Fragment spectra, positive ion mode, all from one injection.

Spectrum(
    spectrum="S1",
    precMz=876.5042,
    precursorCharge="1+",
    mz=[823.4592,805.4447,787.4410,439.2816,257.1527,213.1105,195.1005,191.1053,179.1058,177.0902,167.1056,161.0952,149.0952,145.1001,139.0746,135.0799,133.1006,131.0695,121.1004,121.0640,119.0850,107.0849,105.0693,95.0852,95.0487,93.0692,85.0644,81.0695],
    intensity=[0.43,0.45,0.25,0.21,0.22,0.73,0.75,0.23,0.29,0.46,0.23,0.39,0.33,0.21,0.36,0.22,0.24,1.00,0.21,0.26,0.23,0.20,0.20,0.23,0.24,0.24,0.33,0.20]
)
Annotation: Tentatively CC1=CC(C)CC2(C)CCC(O2)C23CCC(C)(CC(O2)C2OC(C)(CC2=O)C2OC4(CCCC(O4)C(C)C(=O)OC4CC(C5(O)OCCC(C)C5O)OC4C=C1)CCC2O)O3 or a related isomer (C47H70O14, [M+NH4]+). Observed at 613 s.
Peak assignments: 81.0695 C6H9+; 85.0644 C5H9O+; 93.0692 C7H9+; 95.0487 C6H7O+; 95.0852 C7H11+; 105.0693 C8H9+; 107.0849 C8H11+; 119.0850 C9H11+; 121.0640 C8H9O+; 121.1004 C9H13+; 131.0695 C6H11O3+; 133.1006 C10H13+; 135.0799 C9H11O+; 139.0746 C8H11O2+; 145.1001 C11H13+; 149.0952 C10H13O+; 161.0952 C11H13O+; 167.1056 C10H15O2+; 177.0902 C11H13O2+; 179.1058 C11H15O2+; 191.1053 C12H15O2+; 195.1005 C11H15O3+; 213.1105 C11H17O4+; 257.1527 C17H21O2+; 439.2816 C28H39O4+; 805.4447 C47H65O11+ (H9NO3 lost); 823.4592 C47H67O12+ (2 H2O + NH3 lost)

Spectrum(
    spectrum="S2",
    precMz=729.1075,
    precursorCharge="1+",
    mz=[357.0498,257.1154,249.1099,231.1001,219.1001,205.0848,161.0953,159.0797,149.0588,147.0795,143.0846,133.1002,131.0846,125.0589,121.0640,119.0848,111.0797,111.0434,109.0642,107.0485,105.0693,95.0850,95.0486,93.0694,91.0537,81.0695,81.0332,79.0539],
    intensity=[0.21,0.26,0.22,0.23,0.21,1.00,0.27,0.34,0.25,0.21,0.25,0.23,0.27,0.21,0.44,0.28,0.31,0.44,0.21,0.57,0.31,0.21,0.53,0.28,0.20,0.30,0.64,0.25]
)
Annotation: Candidate ion formulas, none certain: C22H34O25P+ (100% of fragment height); C27H30NaO22+ (100% of fragment height); C29H29O22+ (100% of fragment height). Small ions: 143.0846 C11H11+, 133.1002 C10H13+, 131.0846 C10H11+, 125.0589 C7H9O2+, 121.0640 C8H9O+, 119.0848 C9H11+, 111.0797 C7H11O+, 111.0434 C6H7O2+, 109.0642 C7H9O+, 107.0485 C7H7O+, 105.0693 C8H9+, 95.0850 C7H11+, 95.0486 C6H7O+, 93.0694 C7H9+, 91.0537 C7H7+, 81.0695 C6H9+, 81.0332 C5H5O+, 79.0539 C6H7+. Possible markers: 91.0537 (benzyl or tropylium). Observed at 591 s.

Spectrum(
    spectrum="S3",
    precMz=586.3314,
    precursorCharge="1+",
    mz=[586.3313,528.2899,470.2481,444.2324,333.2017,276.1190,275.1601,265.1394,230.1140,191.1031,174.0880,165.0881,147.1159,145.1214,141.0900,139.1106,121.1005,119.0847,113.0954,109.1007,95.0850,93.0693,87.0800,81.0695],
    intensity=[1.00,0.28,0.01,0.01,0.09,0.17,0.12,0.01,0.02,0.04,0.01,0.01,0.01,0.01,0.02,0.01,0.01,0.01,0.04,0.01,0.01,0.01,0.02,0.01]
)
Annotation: Best ion formula, uncertain: C31H49NNaO8+. Observed at 595 s.
Peak assignments: 87.0800 C5H11O+; 113.0954 C7H13O+; 141.0900 C8H13O2+; 191.1031 C10H16NaO2+; 230.1140 C12H17NNaO2+; 275.1601 C15H24NaO3+; 276.1190 C13H19NNaO4+; 333.2017 C18H30NaO4+; 444.2324 C23H35NNaO6+ (C8H14O2 lost); 528.2899 C28H43NNaO7+ (C3H6O lost); 586.3313 C31H49NNaO8+ (precursor)

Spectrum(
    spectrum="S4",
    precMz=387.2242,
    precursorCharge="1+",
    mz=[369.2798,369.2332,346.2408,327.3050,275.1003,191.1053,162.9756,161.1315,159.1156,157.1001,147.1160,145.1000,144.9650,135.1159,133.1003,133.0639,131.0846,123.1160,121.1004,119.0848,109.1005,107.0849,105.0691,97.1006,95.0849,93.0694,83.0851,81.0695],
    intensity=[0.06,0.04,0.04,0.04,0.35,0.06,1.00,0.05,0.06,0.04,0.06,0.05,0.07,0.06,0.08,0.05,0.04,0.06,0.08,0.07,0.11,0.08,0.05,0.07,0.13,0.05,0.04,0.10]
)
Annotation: Best ion formula, uncertain: C18H37NaO5P+. Observed at 633 s.
Peak assignments: 81.0695 C6H9+; 83.0851 C6H11+; 93.0694 C7H9+; 95.0849 C7H11+; 97.1006 C7H13+; 105.0691 C8H9+; 107.0849 C8H11+; 109.1005 C8H13+; 119.0848 C9H11+; 121.1004 C9H13+; 123.1160 C9H15+; 133.0639 C9H9O+; 133.1003 C10H13+; 135.1159 C10H15+; 144.9650 C2H3NaO4P+; 145.1000 C11H13+; 147.1160 C11H15+; 159.1156 C12H15+; 161.1315 C12H17+; 162.9756 C2H5NaO5P+; 191.1053 C12H15O2+ (C6H22NaO3P lost); 275.1003 C10H21NaO5P+ (C8H16 lost)

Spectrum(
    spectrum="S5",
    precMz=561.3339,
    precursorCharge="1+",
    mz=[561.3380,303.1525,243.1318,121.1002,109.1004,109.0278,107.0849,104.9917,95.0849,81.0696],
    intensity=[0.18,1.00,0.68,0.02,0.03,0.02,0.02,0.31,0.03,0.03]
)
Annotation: Candidate ion formulas, none certain: C29H54O6PS+ (97% of fragment height). Observed at 591 s.

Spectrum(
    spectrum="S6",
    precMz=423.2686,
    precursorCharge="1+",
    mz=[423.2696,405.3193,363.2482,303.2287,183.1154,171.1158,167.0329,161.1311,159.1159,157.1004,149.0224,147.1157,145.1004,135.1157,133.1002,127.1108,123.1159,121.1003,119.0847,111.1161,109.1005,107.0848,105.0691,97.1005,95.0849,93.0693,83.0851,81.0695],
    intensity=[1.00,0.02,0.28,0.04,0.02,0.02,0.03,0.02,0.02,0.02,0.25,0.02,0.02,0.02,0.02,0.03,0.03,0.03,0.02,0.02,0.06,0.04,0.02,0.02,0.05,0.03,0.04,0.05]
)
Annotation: Mass differences fit C2H4O2 to 363.2482. Small ions: 171.1158 C13H15+, 161.1311 C12H17+, 159.1159 C12H15+, 157.1004 C12H13+, 147.1157 C11H15+, 145.1004 C11H13+, 135.1157 C10H15+, 133.1002 C10H13+, 127.1108 C8H15O+, 123.1159 C9H15+, 121.1003 C9H13+, 119.0847 C9H11+, 111.1161 C8H15+, 109.1005 C8H13+, 107.0848 C8H11+, 105.0691 C8H9+, 97.1005 C7H13+, 95.0849 C7H11+, 93.0693 C7H9+, 83.0851 C6H11+, 81.0695 C6H9+. Observed at 632 s.

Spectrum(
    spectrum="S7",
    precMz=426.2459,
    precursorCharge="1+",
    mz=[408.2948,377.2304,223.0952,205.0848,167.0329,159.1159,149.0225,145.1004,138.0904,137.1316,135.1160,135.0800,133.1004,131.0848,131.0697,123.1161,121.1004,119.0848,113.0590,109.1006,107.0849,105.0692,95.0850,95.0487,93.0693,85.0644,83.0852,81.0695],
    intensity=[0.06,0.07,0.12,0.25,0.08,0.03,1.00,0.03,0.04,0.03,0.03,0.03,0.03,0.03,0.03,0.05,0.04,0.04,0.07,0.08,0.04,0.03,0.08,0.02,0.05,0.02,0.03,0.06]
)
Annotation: C22H36NO7+; most likely C22H32O7 as [M+NH4]+. No structure assigned. Observed at 614 s.
Peak assignments: 81.0695 C6H9+; 93.0693 C7H9+; 95.0850 C7H11+; 107.0849 C8H11+; 109.1006 C8H13+; 113.0590 C6H9O2+; 121.1004 C9H13+; 123.1161 C9H15+; 149.0225 C8H5O3+; 167.0329 C8H7O4+; 205.0848 C12H13O3+; 223.0952 C12H15O4+

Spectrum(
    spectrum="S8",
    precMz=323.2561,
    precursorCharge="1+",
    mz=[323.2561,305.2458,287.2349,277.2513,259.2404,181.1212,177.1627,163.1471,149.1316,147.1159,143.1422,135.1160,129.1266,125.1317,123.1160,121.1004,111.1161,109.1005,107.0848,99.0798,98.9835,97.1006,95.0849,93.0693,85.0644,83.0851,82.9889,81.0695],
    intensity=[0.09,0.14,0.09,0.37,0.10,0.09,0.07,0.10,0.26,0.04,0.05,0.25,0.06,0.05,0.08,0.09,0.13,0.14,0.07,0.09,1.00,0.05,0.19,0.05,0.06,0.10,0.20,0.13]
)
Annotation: Composition C20H35O3+; not identified further. Observed at 597 s.
Peak assignments: 81.0695 C6H9+; 83.0851 C6H11+; 85.0644 C5H9O+; 93.0693 C7H9+; 95.0849 C7H11+; 97.1006 C7H13+; 99.0798 C6H11O+; 107.0848 C8H11+; 109.1005 C8H13+; 111.1161 C8H15+; 121.1004 C9H13+; 123.1160 C9H15+; 125.1317 C9H17+ (C11H18O3 lost); 129.1266 C8H17O+ (C12H18O2 lost); 135.1160 C10H15+ (C10H20O3 lost); 143.1422 C9H19O+ (C11H16O2 lost); 147.1159 C11H15+ (C9H20O3 lost); 149.1316 C11H17+ (C9H18O3 lost); 163.1471 C12H19+ (C8H16O3 lost); 177.1627 C13H21+ (C7H14O3 lost); 181.1212 C11H17O2+ (C9H18O lost); 259.2404 C19H31+ (CH2O2 + H2O lost); 277.2513 C19H33O+ (CH2O2 lost); 287.2349 C20H31O+ (2 H2O lost); 305.2458 C20H33O2+ (H2O lost); 323.2561 C20H35O3+ (precursor)

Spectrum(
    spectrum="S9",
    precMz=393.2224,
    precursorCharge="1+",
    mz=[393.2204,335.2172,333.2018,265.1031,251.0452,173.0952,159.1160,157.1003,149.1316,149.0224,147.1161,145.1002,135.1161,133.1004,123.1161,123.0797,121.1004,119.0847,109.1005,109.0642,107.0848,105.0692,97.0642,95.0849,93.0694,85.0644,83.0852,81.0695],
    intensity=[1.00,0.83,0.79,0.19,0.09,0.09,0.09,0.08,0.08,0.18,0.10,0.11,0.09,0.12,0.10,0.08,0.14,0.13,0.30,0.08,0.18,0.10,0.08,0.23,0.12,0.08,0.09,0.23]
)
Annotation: Best ion formula, uncertain: C20H34NaO6+. The call may need more than this one scan. Observed at 596 s.
Chance of each structure for C20H34O6 [M+Na]+: 14% 6-keto-PGF1a, CCCCCC(O)C=CC1C(O)CC(O)C1CC(=O)CCCCC(=O)O; 3% 19R-Hydroxy-PGE1, CC(O)CCCC(O)C=CC1C(O)CC(=O)C1CCCCCCC(=O)O; 3% O=C(O)CCCCCCC1OC1CCC1OC1CCCCCCC(=O)O; 80% something else
Peak assignments: 81.0695 C6H9+; 83.0852 C6H11+; 85.0644 C5H9O+; 93.0694 C7H9+; 95.0849 C7H11+; 97.0642 C6H9O+; 105.0692 C8H9+; 107.0848 C8H11+; 109.0642 C7H9O+; 109.1005 C8H13+; 119.0847 C9H11+; 121.1004 C9H13+; 123.0797 C8H11O+; 123.1161 C9H15+; 133.1004 C10H13+; 135.1161 C10H15+; 145.1002 C11H13+; 147.1161 C11H15+; 149.0224 C8H5O3+; 149.1316 C11H17+; 157.1003 C12H13+; 159.1160 C12H15+; 173.0952 C12H13O+; 265.1031 C12H18NaO5+ (C8H16O lost); 333.2018 C18H30NaO4+ (C2H4O2 lost); 335.2172 C18H32NaO4+ (C2H2O2 lost); 393.2204 C20H34NaO6+ (precursor)

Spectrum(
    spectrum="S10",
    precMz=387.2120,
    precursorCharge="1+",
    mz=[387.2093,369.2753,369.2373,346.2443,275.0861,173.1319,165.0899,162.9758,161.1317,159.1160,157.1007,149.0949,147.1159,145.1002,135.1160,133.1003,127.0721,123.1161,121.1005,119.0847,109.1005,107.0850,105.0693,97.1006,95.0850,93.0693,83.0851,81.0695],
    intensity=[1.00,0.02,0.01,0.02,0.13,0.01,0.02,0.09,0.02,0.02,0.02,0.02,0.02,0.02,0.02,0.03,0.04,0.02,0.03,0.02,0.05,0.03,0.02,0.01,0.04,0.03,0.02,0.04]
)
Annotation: Small ions: 173.1319 C13H17+, 165.0899 C10H13O2+, 161.1317 C12H17+, 159.1160 C12H15+, 149.0949 C10H13O+, 147.1159 C11H15+, 145.1002 C11H13+, 135.1160 C10H15+, 133.1003 C10H13+, 123.1161 C9H15+, 121.1005 C9H13+, 119.0847 C9H11+, 109.1005 C8H13+, 107.0850 C8H11+, 105.0693 C8H9+, 97.1006 C7H13+, 95.0850 C7H11+, 93.0693 C7H9+, 83.0851 C6H11+, 81.0695 C6H9+. Observed at 637 s.

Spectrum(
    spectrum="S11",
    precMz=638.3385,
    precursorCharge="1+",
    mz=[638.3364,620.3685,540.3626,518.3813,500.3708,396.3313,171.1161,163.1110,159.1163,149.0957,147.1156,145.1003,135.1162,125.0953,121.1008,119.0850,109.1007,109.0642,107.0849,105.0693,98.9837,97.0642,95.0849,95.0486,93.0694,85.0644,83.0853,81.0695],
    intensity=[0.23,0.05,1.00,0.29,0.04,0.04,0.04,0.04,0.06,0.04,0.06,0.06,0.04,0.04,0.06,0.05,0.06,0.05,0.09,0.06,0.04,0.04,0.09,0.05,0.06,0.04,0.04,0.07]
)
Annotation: C31H54NNaO9P+; most likely C31H54NO9P as [M+Na]+. No structure assigned. Observed at 592 s.
Peak assignments: 81.0695 C6H9+; 83.0853 C6H11+; 85.0644 C5H9O+; 93.0694 C7H9+; 95.0486 C6H7O+; 95.0849 C7H11+; 105.0693 C8H9+; 107.0849 C8H11+; 109.0642 C7H9O+; 109.1007 C8H13+; 119.0850 C9H11+; 121.1008 C9H13+; 145.1003 C11H13+; 147.1156 C11H15+; 149.0957 C10H13O+; 159.1163 C12H15+; 540.3626 C31H51NNaO5+ (H3PO4 lost); 638.3364 C31H54NNaO9P+ (precursor)

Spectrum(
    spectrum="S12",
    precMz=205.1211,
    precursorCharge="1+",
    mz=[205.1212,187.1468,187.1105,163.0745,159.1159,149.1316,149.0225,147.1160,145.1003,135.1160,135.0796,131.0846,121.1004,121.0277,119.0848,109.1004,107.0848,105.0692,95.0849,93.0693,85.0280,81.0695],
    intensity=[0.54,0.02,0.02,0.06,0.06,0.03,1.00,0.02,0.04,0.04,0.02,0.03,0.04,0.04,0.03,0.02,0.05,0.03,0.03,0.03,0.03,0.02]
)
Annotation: Composition C13H17O2+; not identified further. Much of the strong signal is not assigned to this ion. Observed at 598 s.

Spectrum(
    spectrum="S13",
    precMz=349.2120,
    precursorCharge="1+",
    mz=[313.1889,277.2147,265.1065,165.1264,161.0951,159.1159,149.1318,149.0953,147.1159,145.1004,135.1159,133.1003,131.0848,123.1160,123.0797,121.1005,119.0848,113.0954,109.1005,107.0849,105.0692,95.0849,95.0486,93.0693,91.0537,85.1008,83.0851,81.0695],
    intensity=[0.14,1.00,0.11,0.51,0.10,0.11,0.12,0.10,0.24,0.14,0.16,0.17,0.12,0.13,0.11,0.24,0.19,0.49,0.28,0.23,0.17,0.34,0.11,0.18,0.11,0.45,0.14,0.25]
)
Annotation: Small ions: 165.1264 C11H17O+, 159.1159 C12H15+, 149.1318 C11H17+, 149.0953 C10H13O+, 147.1159 C11H15+, 145.1004 C11H13+, 135.1159 C10H15+, 133.1003 C10H13+, 131.0848 C10H11+, 123.1160 C9H15+, 123.0797 C8H11O+, 121.1005 C9H13+, 119.0848 C9H11+, 113.0954 C7H13O+, 109.1005 C8H13+, 107.0849 C8H11+, 105.0692 C8H9+, 95.0849 C7H11+, 95.0486 C6H7O+, 93.0693 C7H9+, 91.0537 C7H7+, 85.1008 C6H13+, 83.0851 C6H11+, 81.0695 C6H9+. Observed at 615 s.

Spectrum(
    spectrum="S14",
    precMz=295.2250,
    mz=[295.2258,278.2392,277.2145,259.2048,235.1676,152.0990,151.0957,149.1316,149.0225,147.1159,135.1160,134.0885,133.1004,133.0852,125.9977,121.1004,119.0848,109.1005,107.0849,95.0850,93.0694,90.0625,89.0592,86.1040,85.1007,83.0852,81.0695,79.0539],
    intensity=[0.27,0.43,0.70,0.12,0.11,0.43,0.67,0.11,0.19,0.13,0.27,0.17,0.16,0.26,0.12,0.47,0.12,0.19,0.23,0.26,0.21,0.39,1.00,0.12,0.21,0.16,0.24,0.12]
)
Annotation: C18H31O3+; most likely C18H30O3 as [M+H]+. No structure assigned. Observed at 589 s.
Peak assignments: 79.0539 C6H7+; 81.0695 C6H9+; 83.0852 C6H11+; 85.1007 C6H13+; 93.0694 C7H9+; 95.0850 C7H11+; 107.0849 C8H11+ (C10H20O3 lost); 109.1005 C8H13+ (C10H18O3 lost); 119.0848 C9H11+ (C9H20O3 lost); 121.1004 C9H13+ (C9H18O3 lost); 133.1004 C10H13+ (C8H18O3 lost); 135.1160 C10H15+ (C8H16O3 lost); 147.1159 C11H15+ (C7H16O3 lost); 149.1316 C11H17+ (C7H14O3 lost); 235.1676 C15H23O2+ (C3H8O lost); 259.2048 C18H27O+ (2 H2O lost); 277.2145 C18H29O2+ (H2O lost); 295.2258 C18H31O3+ (precursor)

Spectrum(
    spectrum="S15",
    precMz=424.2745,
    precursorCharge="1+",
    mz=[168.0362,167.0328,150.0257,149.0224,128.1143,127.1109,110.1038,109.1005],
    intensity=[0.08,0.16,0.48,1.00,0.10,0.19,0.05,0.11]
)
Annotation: Small ions: 127.1109 C8H15O+, 109.1005 C8H13+. Observed at 620 s.

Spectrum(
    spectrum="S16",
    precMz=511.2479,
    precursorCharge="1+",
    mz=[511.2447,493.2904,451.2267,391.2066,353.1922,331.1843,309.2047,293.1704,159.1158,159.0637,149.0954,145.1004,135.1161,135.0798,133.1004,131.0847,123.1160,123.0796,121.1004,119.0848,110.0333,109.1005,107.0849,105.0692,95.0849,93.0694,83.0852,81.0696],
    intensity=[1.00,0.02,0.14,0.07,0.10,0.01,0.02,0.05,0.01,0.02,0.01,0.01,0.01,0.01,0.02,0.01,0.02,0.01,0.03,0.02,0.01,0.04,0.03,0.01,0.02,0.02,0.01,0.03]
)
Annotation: Candidate ion formulas, none certain: C24H40NaO10+ (96% of fragment height). Mass differences fit C2H4O2 to 451.2267. Small ions: 159.1158 C12H15+, 149.0954 C10H13O+, 145.1004 C11H13+, 135.1161 C10H15+, 135.0798 C9H11O+, 133.1004 C10H13+, 131.0847 C10H11+, 123.1160 C9H15+, 123.0796 C8H11O+, 121.1004 C9H13+, 119.0848 C9H11+, 109.1005 C8H13+, 107.0849 C8H11+, 105.0692 C8H9+, 95.0849 C7H11+, 93.0694 C7H9+, 83.0852 C6H11+, 81.0696 C6H9+. Observed at 598 s.

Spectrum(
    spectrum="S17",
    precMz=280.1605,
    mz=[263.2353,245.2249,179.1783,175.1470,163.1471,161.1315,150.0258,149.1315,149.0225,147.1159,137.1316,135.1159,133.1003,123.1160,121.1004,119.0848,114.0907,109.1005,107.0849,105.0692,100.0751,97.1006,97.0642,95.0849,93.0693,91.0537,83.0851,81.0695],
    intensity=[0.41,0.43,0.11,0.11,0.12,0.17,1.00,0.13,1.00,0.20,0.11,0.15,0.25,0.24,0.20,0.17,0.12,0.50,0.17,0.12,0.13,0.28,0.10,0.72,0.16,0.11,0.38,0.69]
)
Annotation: Small ions: 123.1160 C9H15+, 121.1004 C9H13+, 107.0849 C8H11+. Observed at 620 s.

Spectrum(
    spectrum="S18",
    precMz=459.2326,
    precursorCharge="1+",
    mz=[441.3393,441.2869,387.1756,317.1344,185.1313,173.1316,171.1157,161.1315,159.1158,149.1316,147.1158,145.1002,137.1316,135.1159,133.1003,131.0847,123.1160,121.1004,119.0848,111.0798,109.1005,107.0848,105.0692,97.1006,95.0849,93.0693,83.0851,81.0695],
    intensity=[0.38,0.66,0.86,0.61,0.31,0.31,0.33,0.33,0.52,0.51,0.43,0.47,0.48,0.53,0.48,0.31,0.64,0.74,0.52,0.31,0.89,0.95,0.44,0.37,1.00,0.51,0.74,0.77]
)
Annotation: Candidate ion formulas, none certain: C19H40O10P+ (95% of fragment height). Small ions: 173.1316 C13H17+, 171.1157 C13H15+, 161.1315 C12H17+, 159.1158 C12H15+, 149.1316 C11H17+, 147.1158 C11H15+, 145.1002 C11H13+, 137.1316 C10H17+, 135.1159 C10H15+, 133.1003 C10H13+, 131.0847 C10H11+, 123.1160 C9H15+, 121.1004 C9H13+, 119.0848 C9H11+, 111.0798 C7H11O+, 109.1005 C8H13+, 107.0848 C8H11+, 105.0692 C8H9+, 97.1006 C7H13+, 95.0849 C7H11+, 93.0693 C7H9+, 83.0851 C6H11+, 81.0695 C6H9+. Observed at 600 s.

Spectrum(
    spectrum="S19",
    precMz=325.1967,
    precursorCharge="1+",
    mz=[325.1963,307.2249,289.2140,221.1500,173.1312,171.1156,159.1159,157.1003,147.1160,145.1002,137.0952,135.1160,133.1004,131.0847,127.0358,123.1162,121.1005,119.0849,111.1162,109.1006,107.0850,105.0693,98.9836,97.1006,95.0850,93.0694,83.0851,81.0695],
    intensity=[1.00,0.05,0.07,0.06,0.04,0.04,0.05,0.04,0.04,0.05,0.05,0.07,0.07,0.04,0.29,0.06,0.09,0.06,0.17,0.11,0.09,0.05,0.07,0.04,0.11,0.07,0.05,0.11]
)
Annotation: Best ion formula, uncertain: C16H30NaO5+. The call may need more than this one scan. Observed at 593 s.
Peak assignments: 81.0695 C6H9+; 83.0851 C6H11+; 93.0694 C7H9+; 95.0850 C7H11+; 97.1006 C7H13+; 105.0693 C8H9+; 107.0850 C8H11+; 109.1006 C8H13+; 111.1162 C8H15+; 119.0849 C9H11+; 121.1005 C9H13+; 123.1162 C9H15+; 127.0358 C4H8NaO3+ (C12H22O2 lost); 131.0847 C10H11+ (C6H19NaO5 lost); 133.1004 C10H13+ (C6H17NaO5 lost); 135.1160 C10H15+ (C6H15NaO5 lost); 137.0952 C9H13O+ (C7H17NaO4 lost); 145.1002 C11H13+ (C5H17NaO5 lost); 147.1160 C11H15+ (C5H15NaO5 lost); 157.1003 C12H13+ (C4H17NaO5 lost); 159.1159 C12H15+ (C4H15NaO5 lost); 171.1156 C13H15+ (C3H15NaO5 lost); 173.1312 C13H17+ (C3H13NaO5 lost); 221.1500 C12H22NaO2+ (C4H8O3 lost); 325.1963 C16H30NaO5+ (precursor)

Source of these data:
Source given for the study: environmental samples
Acquired on: Q Exactive
Preparation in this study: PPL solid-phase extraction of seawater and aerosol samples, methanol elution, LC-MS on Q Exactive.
Sample: time: bloom 2A; extract: PPL solid-phase extraction, methanol elution
Title: IIN - MART2018 Sea Spray Aerosol
Tags: Aerosol, DOM, Sea Spray Aerosol, Non-targted metabolomics
